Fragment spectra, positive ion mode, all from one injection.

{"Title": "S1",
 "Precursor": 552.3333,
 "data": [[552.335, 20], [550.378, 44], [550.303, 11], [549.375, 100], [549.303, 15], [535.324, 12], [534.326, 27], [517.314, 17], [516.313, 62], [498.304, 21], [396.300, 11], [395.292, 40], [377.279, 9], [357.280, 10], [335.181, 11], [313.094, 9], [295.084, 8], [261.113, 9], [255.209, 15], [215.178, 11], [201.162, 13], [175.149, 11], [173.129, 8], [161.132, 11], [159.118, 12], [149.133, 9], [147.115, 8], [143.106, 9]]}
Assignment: Tentative composition C30H50NO6S+. A better scan would help confirm this. (p = 0.86). Eluted at 5.2 min.
Assigned peaks: m/z 143.106 C8H15O2+ | m/z 149.133 C11H17+ | m/z 159.118 C12H15+ | m/z 161.132 C12H17+ | m/z 175.149 C13H19+ | m/z 215.178 C16H23+ | m/z 255.209 C19H27+ | m/z 261.113 C15H17O4+ | m/z 395.292 C27H39O2+ | m/z 498.304 C30H44NO3S+ (loss of 3 H2O) | m/z 516.313 C30H46NO4S+ (loss of 2 H2O) | m/z 534.326 C30H48NO5S+ (loss of H2O) | m/z 552.335 C30H50NO6S+ (precursor)

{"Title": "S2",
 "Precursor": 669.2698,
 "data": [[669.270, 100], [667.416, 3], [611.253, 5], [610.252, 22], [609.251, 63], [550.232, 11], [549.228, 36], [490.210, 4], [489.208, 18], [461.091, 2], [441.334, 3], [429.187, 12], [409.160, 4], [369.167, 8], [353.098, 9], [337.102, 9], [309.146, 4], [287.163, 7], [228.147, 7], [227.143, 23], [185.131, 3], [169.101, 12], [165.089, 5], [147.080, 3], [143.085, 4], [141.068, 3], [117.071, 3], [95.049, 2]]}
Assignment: Tentative composition C30H46NaO15+. A better scan would help confirm this. (p = 0.73). Eluted at 5.3 min.
Assigned peaks: m/z 117.071 C9H9+ | m/z 165.089 C8H14NaO2+ | m/z 369.167 C20H26NaO5+ | m/z 409.160 C13H29O14+ | m/z 429.187 C22H30NaO7+ | m/z 489.208 C24H34NaO9+ | m/z 549.228 C26H38NaO11+ | m/z 609.251 C28H42NaO13+ (loss of C2H4O2) | m/z 669.270 C30H46NaO15+ (precursor)

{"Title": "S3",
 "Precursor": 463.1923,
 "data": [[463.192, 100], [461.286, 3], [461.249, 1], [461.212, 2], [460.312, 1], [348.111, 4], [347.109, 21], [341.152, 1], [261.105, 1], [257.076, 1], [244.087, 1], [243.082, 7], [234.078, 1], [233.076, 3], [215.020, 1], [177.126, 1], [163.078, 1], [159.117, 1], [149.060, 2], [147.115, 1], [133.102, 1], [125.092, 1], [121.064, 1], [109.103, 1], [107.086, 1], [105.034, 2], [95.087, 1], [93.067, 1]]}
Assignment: Tentative composition C22H32NaO9+. (p = 0.80). Eluted at 5.4 min.
Assigned peaks: m/z 105.034 C7H5O+ | m/z 109.103 C8H13+ | m/z 133.102 C10H13+ | m/z 177.126 C10H18NaO+ | m/z 215.020 C8H7O7+ | m/z 243.082 C18H11O+ | m/z 347.109 C16H20NaO7+ | m/z 463.192 C22H32NaO9+ (precursor)

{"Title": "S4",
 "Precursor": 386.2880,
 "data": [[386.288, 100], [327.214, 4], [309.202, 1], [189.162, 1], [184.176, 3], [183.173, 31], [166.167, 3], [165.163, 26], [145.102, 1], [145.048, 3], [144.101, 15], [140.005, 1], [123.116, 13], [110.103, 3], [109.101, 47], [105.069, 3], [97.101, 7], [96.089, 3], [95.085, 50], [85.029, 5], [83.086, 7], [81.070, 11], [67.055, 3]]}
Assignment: Ion C21H40NO5+, likely [M+H]+ of C21H39NO5; structure open. (p = 0.85). Eluted at 5.4 min.
Assigned peaks: m/z 67.055 C5H7+ | m/z 81.070 C6H9+ | m/z 83.086 C6H11+ | m/z 85.029 C4H5O2+ | m/z 95.085 C7H11+ | m/z 97.101 C7H13+ | m/z 105.069 C8H9+ | m/z 109.101 C8H13+ | m/z 123.116 C9H15+ | m/z 144.101 C7H14NO2+ | m/z 165.163 C12H21+ | m/z 183.173 C12H23O+ | m/z 327.214 C18H31O5+ (loss of C3H9N) | m/z 386.288 C21H40NO5+ (precursor)

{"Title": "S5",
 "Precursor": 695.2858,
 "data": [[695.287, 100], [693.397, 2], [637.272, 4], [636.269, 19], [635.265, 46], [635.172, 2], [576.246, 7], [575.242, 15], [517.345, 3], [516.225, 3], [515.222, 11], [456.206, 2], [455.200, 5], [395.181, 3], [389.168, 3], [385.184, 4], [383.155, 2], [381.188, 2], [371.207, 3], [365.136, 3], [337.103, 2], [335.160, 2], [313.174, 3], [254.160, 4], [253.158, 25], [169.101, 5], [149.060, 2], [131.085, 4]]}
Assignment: Tentative composition C32H48NaO15+. (p = 0.58). Eluted at 5.5 min.
Assigned peaks: m/z 335.160 C20H24NaO3+ | m/z 389.168 C14H29O12+ | m/z 395.181 C22H28NaO5+ | m/z 515.222 C26H36NaO9+ | m/z 575.242 C28H40NaO11+ | m/z 635.265 C30H44NaO13+ (loss of C2H4O2) | m/z 695.287 C32H48NaO15+ (precursor)

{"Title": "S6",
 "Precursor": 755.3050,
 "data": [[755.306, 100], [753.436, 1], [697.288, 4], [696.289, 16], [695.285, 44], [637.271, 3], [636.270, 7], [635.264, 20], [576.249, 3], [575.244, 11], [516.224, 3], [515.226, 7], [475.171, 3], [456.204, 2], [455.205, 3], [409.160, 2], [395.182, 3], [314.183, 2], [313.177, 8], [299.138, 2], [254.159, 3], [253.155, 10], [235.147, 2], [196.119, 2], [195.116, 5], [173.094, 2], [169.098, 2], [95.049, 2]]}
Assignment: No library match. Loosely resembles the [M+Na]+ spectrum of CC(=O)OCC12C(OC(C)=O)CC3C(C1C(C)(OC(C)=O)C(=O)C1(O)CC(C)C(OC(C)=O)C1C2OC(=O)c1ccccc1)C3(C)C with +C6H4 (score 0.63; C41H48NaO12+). No confident formula. Precursor loses C2H4O2 to 695.285, C6H12O6 to 575.244. Eluted at 5.5 min.

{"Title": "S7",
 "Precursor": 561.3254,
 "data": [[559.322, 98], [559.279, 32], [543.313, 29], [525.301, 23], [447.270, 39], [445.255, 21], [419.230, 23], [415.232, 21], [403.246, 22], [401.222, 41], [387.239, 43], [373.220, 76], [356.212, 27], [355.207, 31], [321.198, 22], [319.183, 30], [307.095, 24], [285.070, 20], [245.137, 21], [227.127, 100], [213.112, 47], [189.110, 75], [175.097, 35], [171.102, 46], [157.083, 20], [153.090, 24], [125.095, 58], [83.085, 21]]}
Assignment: Tentative composition C28H49O11+. Eluted at 5.6 min.
Assigned peaks: m/z 83.085 C6H11+ | m/z 125.095 C8H13O+ | m/z 153.090 C9H13O2+ | m/z 171.102 C9H15O3+ | m/z 175.097 C8H15O4+ | m/z 213.112 C11H17O4+ | m/z 227.127 C12H19O4+ | m/z 245.137 C12H21O5+ | m/z 307.095 C19H15O4+ | m/z 373.220 C19H33O7+ | m/z 387.239 C20H35O7+ | m/z 401.222 C20H33O8+ | m/z 415.232 C21H35O8+ | m/z 419.230 C20H35O9+ | m/z 445.255 C26H37O6+ | m/z 525.301 C28H45O9+ (loss of 2 H2O) | m/z 543.313 C28H47O10+ (loss of H2O)

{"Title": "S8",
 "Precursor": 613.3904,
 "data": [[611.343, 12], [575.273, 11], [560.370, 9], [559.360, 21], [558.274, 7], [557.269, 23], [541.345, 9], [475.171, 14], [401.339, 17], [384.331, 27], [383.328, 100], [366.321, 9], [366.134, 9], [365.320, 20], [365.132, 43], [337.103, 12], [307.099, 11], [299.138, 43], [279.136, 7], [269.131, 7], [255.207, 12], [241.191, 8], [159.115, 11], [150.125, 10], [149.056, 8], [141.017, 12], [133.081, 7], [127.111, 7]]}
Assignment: Tentative composition C33H57O10+. (p = 0.58). Eluted at 5.6 min.
Candidates for C33H56O10 [M+H]+, with the chance of each: 0.15 cholestane-3,7,12,25-tetrol-3-glucuronide, CC(CCCC(C)(C)O)C1CCC2C3C(O)CC4CC(OC5OC(C(=O)O)C(O)C(O)C5O)CCC4(C)C3CC(O)C12C | 0.85 not listed
Assigned peaks: m/z 127.111 C8H15O+ | m/z 141.017 C6H5O4+ | m/z 269.131 C21H17+ | m/z 279.136 C19H19O2+ | m/z 299.138 C11H23O9+ | m/z 307.099 C19H15O4+ | m/z 383.328 C27H43O+ | m/z 401.339 C27H45O2+ | m/z 559.360 C33H51O7+ (loss of 3 H2O)

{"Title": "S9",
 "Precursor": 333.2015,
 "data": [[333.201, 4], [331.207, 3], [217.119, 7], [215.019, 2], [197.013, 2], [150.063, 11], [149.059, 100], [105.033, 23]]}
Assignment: Tentative composition C18H30NaO4+. Another ion of the same compound would help confirm this. (p = 0.77). Eluted at 5.6 min.
Assigned peaks: m/z 105.033 C7H5O+ | m/z 217.119 C12H18NaO2+

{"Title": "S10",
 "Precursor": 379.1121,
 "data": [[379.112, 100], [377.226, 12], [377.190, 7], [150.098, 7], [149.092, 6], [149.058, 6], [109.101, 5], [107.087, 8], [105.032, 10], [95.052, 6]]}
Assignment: Tentative composition C20H20NaO6+. A better scan would help confirm this. (p = 0.72). Eluted at 5.6 min.
Assigned peaks: m/z 107.087 C8H11+ | m/z 109.101 C8H13+ | m/z 149.092 C8H14NaO+ | m/z 379.112 C20H20NaO6+ (precursor)

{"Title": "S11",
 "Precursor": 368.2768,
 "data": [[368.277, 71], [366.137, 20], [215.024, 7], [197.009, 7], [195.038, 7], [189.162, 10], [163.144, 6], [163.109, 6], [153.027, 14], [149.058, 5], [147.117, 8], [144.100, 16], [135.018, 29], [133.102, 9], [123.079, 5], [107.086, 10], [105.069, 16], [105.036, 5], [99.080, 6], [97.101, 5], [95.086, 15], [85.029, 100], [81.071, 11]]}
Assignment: Composition C21H38NO4+; not identified further. A better scan would help confirm this. (p = 0.95). Eluted at 5.7 min.
Assigned peaks: m/z 81.071 C6H9+ | m/z 85.029 C4H5O2+ | m/z 95.086 C7H11+ | m/z 97.101 C7H13+ | m/z 99.080 C6H11O+ | m/z 105.036 C7H5O+ | m/z 105.069 C8H9+ | m/z 107.086 C8H11+ | m/z 123.079 C8H11O+ | m/z 133.102 C10H13+ | m/z 147.117 C11H15+ | m/z 189.162 C14H21+ | m/z 368.277 C21H38NO4+ (precursor)

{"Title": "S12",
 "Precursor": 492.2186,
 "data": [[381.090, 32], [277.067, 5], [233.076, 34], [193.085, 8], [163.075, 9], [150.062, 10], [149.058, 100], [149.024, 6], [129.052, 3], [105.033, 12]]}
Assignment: Tentative composition C25H34NO9+. Another ion of the same compound would help confirm this. Much of the strong signal is not assigned to this ion. Eluted at 5.7 min.

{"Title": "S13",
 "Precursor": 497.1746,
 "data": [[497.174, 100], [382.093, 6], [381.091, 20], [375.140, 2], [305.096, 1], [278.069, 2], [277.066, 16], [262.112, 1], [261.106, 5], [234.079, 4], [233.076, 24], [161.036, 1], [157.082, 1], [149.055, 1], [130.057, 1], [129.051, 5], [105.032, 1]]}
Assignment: Tentative composition C25H30NaO9+. A better scan would help confirm this. Eluted at 5.7 min.

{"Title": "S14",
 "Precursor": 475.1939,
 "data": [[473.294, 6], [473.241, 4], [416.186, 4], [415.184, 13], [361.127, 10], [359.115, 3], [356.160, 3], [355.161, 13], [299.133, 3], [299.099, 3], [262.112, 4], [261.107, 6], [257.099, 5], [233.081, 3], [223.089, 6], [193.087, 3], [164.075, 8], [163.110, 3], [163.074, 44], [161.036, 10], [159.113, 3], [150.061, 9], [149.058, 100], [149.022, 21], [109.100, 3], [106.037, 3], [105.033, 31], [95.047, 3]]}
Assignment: Ion C25H31O9+, likely [M+H]+ of C25H30O9; structure open. Likely class: Benzene and substituted derivatives. Another ion of the same compound would help confirm this. (p = 0.82). Eluted at 5.7 min.
Assigned peaks: m/z 105.033 C7H5O+ | m/z 149.022 C8H5O3+ | m/z 149.058 C9H9O2+ | m/z 257.099 C19H13O+ | m/z 361.127 C19H21O7+

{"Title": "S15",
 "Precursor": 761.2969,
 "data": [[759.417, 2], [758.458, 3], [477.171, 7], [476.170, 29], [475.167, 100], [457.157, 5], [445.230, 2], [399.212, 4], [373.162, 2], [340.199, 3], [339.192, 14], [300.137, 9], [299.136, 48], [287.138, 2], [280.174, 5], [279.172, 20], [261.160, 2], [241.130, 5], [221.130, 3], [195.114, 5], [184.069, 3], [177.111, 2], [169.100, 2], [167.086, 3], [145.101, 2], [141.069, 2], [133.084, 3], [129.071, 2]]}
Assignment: [M+H]+ of C39H44N4O12; a weak lead is C=CC1=C(C)C(=Cc2[nH]c(Cc3[nH]c(C=C4NC(=O)C(C)=C4C=C)c(C)c3CCC(=O)O)c(CCC(=O)OC3C(O)OC(C(=O)O)C(O)C3O)c2C)NC1=O or something close to it. Likely class: Tetrapyrroles and derivatives. (p = 0.52). Eluted at 5.7 min.
Candidates for C39H44N4O12 [M+H]+, with the chance of each: 0.22 Bilirubin glucuronide, C=CC1=C(C)C(=Cc2[nH]c(Cc3[nH]c(C=C4NC(=O)C(C)=C4C=C)c(C)c3CCC(=O)O)c(CCC(=O)OC3OC(C(=O)O)C(O)C(O)C3O)c2C)NC1=O | 0.13 mono(glucosyluronic acid)bilirubin, C=CC1=C(C)C(=Cc2[nH]c(Cc3[nH]c(C=C4NC(=O)C(C)=C4C=C)c(C)c3CCC(=O)OC3OC(C(=O)O)C(O)C(O)C3O)c(CCC(=O)O)c2C)NC1=O | 0.12 C=CC1=C(C)C(=Cc2[nH]c(Cc3[nH]c(C=C4NC(=O)C(C)=C4C=C)c(C)c3CCC(=O)O)c(CCC(=O)OC3C(O)OC(C(=O)O)C(O)C3O)c2C)NC1=O | 0.04 C=CC1=C(C)C(=Cc2[nH]c(Cc3[nH]c(C=C4NC(=O)C(C)=C4C=C)c(C)c3CCC(=O)OC3C(O)C(O)OC(C(=O)O)C3O)c(CCC(=O)O)c2C)NC1=O | 0.03 C=CC1=C(C)C(=Cc2[nH]c(Cc3[nH]c(C=C4NC(=O)C(C)=C4C=C)c(C)c3CCC(=O)O)c(CCC(=O)OC3C(O)C(O)OC(C(=O)O)C3O)c2C)NC1=O | 0.46 not listed
Assigned peaks: m/z 195.114 C10H15N2O2+

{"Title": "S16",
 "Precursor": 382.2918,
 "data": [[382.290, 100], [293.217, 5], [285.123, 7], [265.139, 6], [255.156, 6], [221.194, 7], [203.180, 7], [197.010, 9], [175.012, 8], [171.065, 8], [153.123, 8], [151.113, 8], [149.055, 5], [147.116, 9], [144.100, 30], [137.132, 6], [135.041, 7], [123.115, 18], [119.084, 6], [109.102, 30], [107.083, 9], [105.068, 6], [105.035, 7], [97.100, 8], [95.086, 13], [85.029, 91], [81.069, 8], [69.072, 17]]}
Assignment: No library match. No confident formula. Fragments with one fitting formula: 97.100 C7H13+, 69.072 C5H9+. Eluted at 5.7 min.

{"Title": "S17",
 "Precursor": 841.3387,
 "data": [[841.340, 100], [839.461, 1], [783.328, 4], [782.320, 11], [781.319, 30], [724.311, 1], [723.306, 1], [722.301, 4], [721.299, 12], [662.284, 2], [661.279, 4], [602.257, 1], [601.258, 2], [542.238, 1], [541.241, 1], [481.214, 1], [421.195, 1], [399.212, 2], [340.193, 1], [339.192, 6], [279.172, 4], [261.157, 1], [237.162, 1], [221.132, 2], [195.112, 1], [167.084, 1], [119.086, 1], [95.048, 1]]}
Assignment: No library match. No confident formula. Precursor loses C2H4O2 to 781.319, C6H12O6 to 661.279. Eluted at 5.7 min.

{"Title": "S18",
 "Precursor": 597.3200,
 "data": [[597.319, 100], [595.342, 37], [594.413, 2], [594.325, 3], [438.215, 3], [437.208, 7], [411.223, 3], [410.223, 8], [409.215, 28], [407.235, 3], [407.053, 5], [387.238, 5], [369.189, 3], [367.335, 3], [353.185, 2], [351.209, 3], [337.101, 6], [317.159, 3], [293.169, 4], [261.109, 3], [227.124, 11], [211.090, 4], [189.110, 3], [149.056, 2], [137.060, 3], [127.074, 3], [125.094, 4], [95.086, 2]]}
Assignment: Composition C29H50NaO11+; not identified further. A better scan would help confirm this. Eluted at 5.7 min.

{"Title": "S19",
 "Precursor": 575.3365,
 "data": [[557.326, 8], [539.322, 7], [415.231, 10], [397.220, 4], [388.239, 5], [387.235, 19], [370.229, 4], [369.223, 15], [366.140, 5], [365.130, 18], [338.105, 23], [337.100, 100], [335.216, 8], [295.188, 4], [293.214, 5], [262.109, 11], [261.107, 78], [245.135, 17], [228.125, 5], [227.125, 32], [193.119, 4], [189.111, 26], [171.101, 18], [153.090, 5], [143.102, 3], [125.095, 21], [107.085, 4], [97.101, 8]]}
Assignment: Tentative composition C29H51O11+. Much of the strong signal is not assigned to this ion. Eluted at 5.8 min.

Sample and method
Sample origin: Homo sapiens
Acquired on: maXis
Preparation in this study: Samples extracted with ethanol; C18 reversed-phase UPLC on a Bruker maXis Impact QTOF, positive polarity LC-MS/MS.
Material: feces
Method: C18 RP-UPLC maXis Impact positive mode
Clinical group: healthy late preterm infant
